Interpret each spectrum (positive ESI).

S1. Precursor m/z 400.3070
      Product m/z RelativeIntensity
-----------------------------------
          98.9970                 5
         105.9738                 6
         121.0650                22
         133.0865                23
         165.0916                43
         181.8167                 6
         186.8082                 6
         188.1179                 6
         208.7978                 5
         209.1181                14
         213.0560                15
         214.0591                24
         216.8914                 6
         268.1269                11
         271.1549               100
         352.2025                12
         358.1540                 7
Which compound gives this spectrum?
Tentatively Triton X-45(n=4), CC(C)(C)CC(C)(C)c1ccc(OCCOCCOCCOCCO)cc1 (C22H38O5, [M+NH4]+). Estimated probability 0.56. It comes off at 220 s.
Peak assignments: m/z 121.0650 C8H9O+; m/z 165.0916 C10H13O2+; m/z 209.1181 C12H17O3+; m/z 271.1549 C14H23O5+
Chance of each structure for C22H38O5 [M+NH4]+: Triton X-45(n=4), CC(C)(C)CC(C)(C)c1ccc(OCCOCCOCCOCCO)cc1 (0.56); CCCCCC(C)(C)c1ccc(OCCOCCOCCOCCO)cc1 (0.03); something else (0.41)

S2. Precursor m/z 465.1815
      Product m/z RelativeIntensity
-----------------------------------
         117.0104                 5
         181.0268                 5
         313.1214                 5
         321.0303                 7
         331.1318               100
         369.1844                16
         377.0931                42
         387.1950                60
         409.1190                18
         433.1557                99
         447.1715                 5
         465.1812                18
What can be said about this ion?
Precursor loses CH4O to 433.1557, C4H8 to 409.1190. Candidate ion formulas, none certain: C20H35O8P2+ (score 0.71, explains 100%). Top candidate: [M+H]+ of C20H34O8P2. Under C20H35O8P2+: peaks explained: 447.1715 C20H33O7P2+, 433.1557 C19H31O7P2+, 409.1190 C16H27O8P2+, 377.0931 C15H23O7P2+, 369.1844 C19H30O5P+, 321.0303 C11H15O7P2+, 313.1214 C15H22O5P+, 181.0268 C5H10O5P+. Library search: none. It comes off at 224 s.

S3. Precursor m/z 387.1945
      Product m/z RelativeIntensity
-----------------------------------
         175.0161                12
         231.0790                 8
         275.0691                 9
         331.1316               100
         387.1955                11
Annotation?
Precursor loses C4H8 to 331.1316. Candidate ion formulas, none certain: C19H32O6P+ (score 0.21, explains 100%). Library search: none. It comes off at 225 s.

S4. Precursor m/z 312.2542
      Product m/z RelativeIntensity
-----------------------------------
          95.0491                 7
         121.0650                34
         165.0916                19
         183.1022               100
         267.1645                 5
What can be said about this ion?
Tentatively NP-40, CC(C)(C)CC(C)(C)c1ccc(OCCOCCO)cc1 or a related isomer (C18H30O3, [M+NH4]+). Estimated probability 0.51. It comes off at 229 s.
Peak assignments: m/z 95.0491 C6H7O+; m/z 121.0650 C8H9O+; m/z 165.0916 C10H13O2+; m/z 183.1022 C10H15O3+
Chance of each structure for C18H30O3 [M+NH4]+: NP-40, CC(C)(C)CC(C)(C)c1ccc(OCCOCCO)cc1 (0.44); something else (0.56)

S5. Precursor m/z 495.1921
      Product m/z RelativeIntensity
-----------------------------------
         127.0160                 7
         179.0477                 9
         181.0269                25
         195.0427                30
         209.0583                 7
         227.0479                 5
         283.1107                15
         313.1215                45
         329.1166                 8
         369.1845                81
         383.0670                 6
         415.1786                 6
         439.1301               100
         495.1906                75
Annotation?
Precursor loses C4H8 to 439.1301. Candidate ion formulas, none certain: C21H37O9P2+ (score 0.84, explains 97%). Top candidate: [M+H]+ of C21H36O9P2. Under C21H37O9P2+: fragments: 439.1301 C17H29O9P2+, 383.0670 C13H21O9P2+, 369.1845 C19H30O5P+, 329.1166 C15H22O6P+, 313.1215 C15H22O5P+, 283.1107 C14H20O4P+, 227.0479 C10H12O4P+, 209.0583 C7H14O5P+, 195.0427 C6H12O5P+, 181.0269 C5H10O5P+, 179.0477 C6H12O4P+, 127.0160 C2H8O4P+. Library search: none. It comes off at 229 s.

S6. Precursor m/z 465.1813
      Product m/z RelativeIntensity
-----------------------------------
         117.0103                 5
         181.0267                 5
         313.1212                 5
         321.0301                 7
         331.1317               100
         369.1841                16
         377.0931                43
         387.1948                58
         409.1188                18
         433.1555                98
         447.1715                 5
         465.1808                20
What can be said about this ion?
Precursor loses CH4O to 433.1555, C4H8 to 409.1188. Candidate ion formulas, none certain: C20H35O8P2+ (score 0.79, explains 100%). Top candidate: [M+H]+ of C20H34O8P2. Under C20H35O8P2+: assigned ions: 447.1715 C20H33O7P2+, 433.1555 C19H31O7P2+, 409.1188 C16H27O8P2+, 377.0931 C15H23O7P2+, 369.1841 C19H30O5P+, 321.0301 C11H15O7P2+, 313.1212 C15H22O5P+, 181.0267 C5H10O5P+. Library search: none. It comes off at 232 s.

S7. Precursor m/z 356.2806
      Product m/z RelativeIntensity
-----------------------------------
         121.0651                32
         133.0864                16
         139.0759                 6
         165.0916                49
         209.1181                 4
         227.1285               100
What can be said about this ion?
Tentatively CC(C)(C)CC(C)(C)c1ccc(OCCOCCOCCO)cc1 or a related isomer (C20H34O4, [M+NH4]+). Class: Benzene and substituted derivatives. Estimated probability 0.52. It comes off at 235 s.
Peak assignments: m/z 121.0651 C8H9O+; m/z 139.0759 C8H11O2+; m/z 165.0916 C10H13O2+; m/z 227.1285 C12H19O4+
Chance of each structure for C20H34O4 [M+NH4]+: CC(C)(C)CC(C)(C)c1ccc(OCCOCCOCCO)cc1 (0.38); CCCCCC(C)(C)c1ccc(OCCOCCOCCO)cc1 (0.06); something else (0.56)

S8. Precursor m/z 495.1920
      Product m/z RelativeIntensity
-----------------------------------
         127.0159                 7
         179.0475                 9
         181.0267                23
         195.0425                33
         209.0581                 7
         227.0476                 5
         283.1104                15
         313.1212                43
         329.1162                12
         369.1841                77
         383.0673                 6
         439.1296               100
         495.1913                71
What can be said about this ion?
Precursor loses C4H8 to 439.1296. Candidate ion formulas, none certain: C21H37O9P2+ (score 0.85, explains 100%). Top candidate: [M+H]+ of C21H36O9P2. Under C21H37O9P2+: fragment formulas: 439.1296 C17H29O9P2+, 383.0673 C13H21O9P2+, 369.1841 C19H30O5P+, 329.1162 C15H22O6P+, 313.1212 C15H22O5P+, 283.1104 C14H20O4P+, 227.0476 C10H12O4P+, 209.0581 C7H14O5P+, 195.0425 C6H12O5P+, 181.0267 C5H10O5P+, 179.0475 C6H12O4P+, 127.0159 C2H8O4P+. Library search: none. It comes off at 238 s.

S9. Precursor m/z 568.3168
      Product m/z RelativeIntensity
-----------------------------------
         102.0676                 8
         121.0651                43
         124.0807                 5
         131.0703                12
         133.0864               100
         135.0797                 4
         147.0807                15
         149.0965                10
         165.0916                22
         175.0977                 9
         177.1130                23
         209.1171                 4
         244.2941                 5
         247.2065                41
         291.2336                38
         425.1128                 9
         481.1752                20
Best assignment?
By mass alone: 165.0916 C10H13O2+, 149.0965 C10H13O+, 133.0864 C6H13O3+, 131.0703 C6H11O3+, 121.0651 C8H9O+. No formula scored well. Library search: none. It comes off at 241 s.

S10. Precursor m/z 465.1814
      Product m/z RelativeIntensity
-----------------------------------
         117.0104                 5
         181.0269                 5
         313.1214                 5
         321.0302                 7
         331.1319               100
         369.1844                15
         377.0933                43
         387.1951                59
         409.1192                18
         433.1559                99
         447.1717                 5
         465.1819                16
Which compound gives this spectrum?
Precursor loses CH4O to 433.1559, C4H8 to 409.1192. Candidate ion formulas, none certain: C20H35O8P2+ (score 0.76, explains 100%). Top candidate: [M+H]+ of C20H34O8P2. Under C20H35O8P2+: main product ions: 447.1717 C20H33O7P2+, 433.1559 C19H31O7P2+, 409.1192 C16H27O8P2+, 377.0933 C15H23O7P2+, 369.1844 C19H30O5P+, 321.0302 C11H15O7P2+, 313.1214 C15H22O5P+, 181.0269 C5H10O5P+. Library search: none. It comes off at 242 s.

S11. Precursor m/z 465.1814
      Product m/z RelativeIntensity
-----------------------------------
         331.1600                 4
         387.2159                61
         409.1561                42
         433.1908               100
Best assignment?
Candidate ion formulas, none certain: C21H29N4O6S+ (score 0.42, explains 77%). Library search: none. It comes off at 243 s.

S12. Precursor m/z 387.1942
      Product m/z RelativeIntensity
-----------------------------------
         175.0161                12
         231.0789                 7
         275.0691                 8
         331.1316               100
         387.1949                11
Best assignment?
Precursor loses C4H8 to 331.1316. Candidate ion formulas, none certain: C19H32O6P+ (score 0.52, explains 100%). Top candidate: [M+H]+ of C19H31O6P. Under C19H32O6P+: main product ions: 331.1316 C15H24O6P+, 275.0691 C11H16O6P+, 231.0789 C10H16O4P+, 175.0161 C6H8O4P+. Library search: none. It comes off at 243 s.

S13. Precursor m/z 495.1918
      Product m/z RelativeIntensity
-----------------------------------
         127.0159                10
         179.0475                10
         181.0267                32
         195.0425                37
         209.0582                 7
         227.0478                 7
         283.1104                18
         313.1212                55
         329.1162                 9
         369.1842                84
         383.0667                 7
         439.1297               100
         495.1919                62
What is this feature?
Precursor loses C4H8 to 439.1297. Candidate ion formulas, none certain: C21H37O9P2+ (score 0.85, explains 100%). Top candidate: [M+H]+ of C21H36O9P2. Under C21H37O9P2+: fragment formulas: 439.1297 C17H29O9P2+, 383.0667 C13H21O9P2+, 369.1842 C19H30O5P+, 329.1162 C15H22O6P+, 313.1212 C15H22O5P+, 283.1104 C14H20O4P+, 227.0478 C10H12O4P+, 209.0582 C7H14O5P+, 195.0425 C6H12O5P+, 181.0267 C5H10O5P+, 179.0475 C6H12O4P+, 127.0159 C2H8O4P+. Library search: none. It comes off at 249 s.

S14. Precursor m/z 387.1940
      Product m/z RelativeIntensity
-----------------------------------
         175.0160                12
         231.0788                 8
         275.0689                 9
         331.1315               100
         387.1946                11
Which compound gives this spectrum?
Precursor loses C4H8 to 331.1315. Candidate ion formulas, none certain: C19H32O6P+ (score 0.62, explains 100%); C24H28NaO3+ (score 0.10, explains 100%). Under C19H32O6P+: assigned ions: 331.1315 C15H24O6P+, 275.0689 C11H16O6P+, 231.0788 C10H16O4P+, 175.0160 C6H8O4P+. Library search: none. It comes off at 252 s.

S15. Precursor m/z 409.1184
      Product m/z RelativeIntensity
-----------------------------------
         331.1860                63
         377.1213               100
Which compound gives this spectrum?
Reads as metal adduct ion. A better scan would help confirm this. Estimated probability 0.79. It comes off at 255 s.

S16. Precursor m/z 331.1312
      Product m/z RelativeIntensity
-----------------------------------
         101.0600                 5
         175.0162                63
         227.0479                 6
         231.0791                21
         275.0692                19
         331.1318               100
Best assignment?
Tentative composition C15H24O6P+. Estimated probability 0.50. It comes off at 257 s.
Peak assignments: m/z 101.0600 C5H9O2+; m/z 175.0162 C6H8O4P+; m/z 227.0479 C10H12O4P+; m/z 231.0791 C10H16O4P+; m/z 275.0692 C11H16O6P+ (C4H8 lost); m/z 331.1318 C15H24O6P+ (precursor)
Chance of each structure for C15H23O6P [M+H]+: CCCCOP(=O)(OCC1(CO)COC1)Oc1ccccc1 (in silico) (0.15); something else (0.85)

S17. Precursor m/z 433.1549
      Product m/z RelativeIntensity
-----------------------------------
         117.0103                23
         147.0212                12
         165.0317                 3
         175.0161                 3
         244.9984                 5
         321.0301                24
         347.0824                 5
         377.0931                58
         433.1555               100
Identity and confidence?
Tentative composition C19H31O7P2+. Estimated probability 0.54. It comes off at 257 s.
Peak assignments: m/z 147.0212 C5H8O3P+; m/z 165.0317 C5H10O4P+; m/z 175.0161 C6H8O4P+; m/z 244.9984 C5H11O7P2+; m/z 321.0301 C11H15O7P2+; m/z 347.0824 C14H21O6P2+ (C5H10O lost); m/z 377.0931 C15H23O7P2+ (C4H8 lost); m/z 433.1555 C19H31O7P2+ (precursor)
Chance of each structure for C19H30O7P2 [M+H]+: CC(C)(C)c1ccc(OP2(=O)OCC3(COP(=O)(O)C3)CO2)c(C(C)(C)C)c1 (in silico) (0.16); something else (0.84)

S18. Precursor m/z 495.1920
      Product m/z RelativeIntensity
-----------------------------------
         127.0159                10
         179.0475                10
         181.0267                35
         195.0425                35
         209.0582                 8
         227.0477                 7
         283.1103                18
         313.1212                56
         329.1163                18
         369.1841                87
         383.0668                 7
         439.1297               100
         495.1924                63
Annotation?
Precursor loses C4H8 to 439.1297. Candidate ion formulas, none certain: C21H37O9P2+ (score 0.85, explains 100%). Top candidate: [M+H]+ of C21H36O9P2. Under C21H37O9P2+: main product ions: 439.1297 C17H29O9P2+, 383.0668 C13H21O9P2+, 369.1841 C19H30O5P+, 329.1163 C15H22O6P+, 313.1212 C15H22O5P+, 283.1103 C14H20O4P+, 227.0477 C10H12O4P+, 209.0582 C7H14O5P+, 195.0425 C6H12O5P+, 181.0267 C5H10O5P+, 179.0475 C6H12O4P+, 127.0159 C2H8O4P+. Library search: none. It comes off at 260 s.

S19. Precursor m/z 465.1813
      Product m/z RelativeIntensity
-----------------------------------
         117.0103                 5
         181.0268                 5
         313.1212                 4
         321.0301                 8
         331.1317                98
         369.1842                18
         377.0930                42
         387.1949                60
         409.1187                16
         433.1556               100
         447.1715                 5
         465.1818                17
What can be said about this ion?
Precursor loses CH4O to 433.1556, C4H8 to 409.1187. Candidate ion formulas, none certain: C20H35O8P2+ (score 0.79, explains 100%). Top candidate: [M+H]+ of C20H34O8P2. Under C20H35O8P2+: fragment formulas: 447.1715 C20H33O7P2+, 433.1556 C19H31O7P2+, 409.1187 C16H27O8P2+, 377.0930 C15H23O7P2+, 369.1842 C19H30O5P+, 321.0301 C11H15O7P2+, 313.1212 C15H22O5P+, 181.0268 C5H10O5P+. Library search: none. It comes off at 261 s.

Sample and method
Instrument: LTQ Velos ETD
Study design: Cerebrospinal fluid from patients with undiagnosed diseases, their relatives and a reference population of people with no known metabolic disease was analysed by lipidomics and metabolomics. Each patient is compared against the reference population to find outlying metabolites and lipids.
Run type: pooled QC
Method: LC-MS/MS lipidomics, positive mode
Dataset: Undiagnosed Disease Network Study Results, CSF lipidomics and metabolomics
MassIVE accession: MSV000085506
